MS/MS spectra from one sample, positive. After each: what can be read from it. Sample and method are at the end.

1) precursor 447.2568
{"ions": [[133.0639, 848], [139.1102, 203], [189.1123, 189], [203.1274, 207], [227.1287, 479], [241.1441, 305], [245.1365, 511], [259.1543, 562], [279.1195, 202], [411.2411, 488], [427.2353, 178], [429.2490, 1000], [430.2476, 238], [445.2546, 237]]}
Best ion formula, uncertain: C22H39O9+. RT 283 s.
Assigned peaks: 133.0639 C9H9O+; 189.1123 C9H17O4+; 203.1274 C10H19O4+; 227.1287 C12H19O4+; 241.1441 C13H21O4+; 245.1365 C12H21O5+; 259.1543 C13H23O5+; 429.2490 C22H37O8+ (loss of H2O)

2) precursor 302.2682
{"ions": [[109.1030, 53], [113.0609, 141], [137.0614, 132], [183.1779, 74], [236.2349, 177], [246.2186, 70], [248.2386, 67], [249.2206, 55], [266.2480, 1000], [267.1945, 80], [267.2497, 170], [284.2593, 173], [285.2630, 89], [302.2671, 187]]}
Best ion formula, uncertain: C17H36NO3+. A better scan would help confirm this. (p = 0.79). RT 284 s.
Assigned peaks: 248.2386 C17H30N+ (loss of 3 H2O); 249.2206 C17H29O+ (loss of 2 H2O + NH3); 266.2480 C17H32NO+ (loss of 2 H2O); 284.2593 C17H34NO2+ (loss of H2O); 302.2671 C17H36NO3+ precursor

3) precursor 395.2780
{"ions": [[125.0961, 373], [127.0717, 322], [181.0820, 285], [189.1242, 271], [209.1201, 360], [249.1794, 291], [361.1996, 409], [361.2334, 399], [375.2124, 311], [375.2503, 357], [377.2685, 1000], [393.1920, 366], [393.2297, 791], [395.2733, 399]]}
Best ion formula, uncertain: C23H39O5+. Some main peaks are unassigned, so the spectrum may be mixed. RT 284 s.

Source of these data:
Organism listed for the study: Homo sapiens
MS platform: maXis
Study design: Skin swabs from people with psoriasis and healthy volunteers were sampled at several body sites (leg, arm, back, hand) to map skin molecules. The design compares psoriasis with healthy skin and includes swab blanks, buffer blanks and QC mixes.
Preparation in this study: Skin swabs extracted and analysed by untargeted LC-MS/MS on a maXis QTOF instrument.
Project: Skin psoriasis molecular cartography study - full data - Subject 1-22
Tags: Skin, Psoriasis
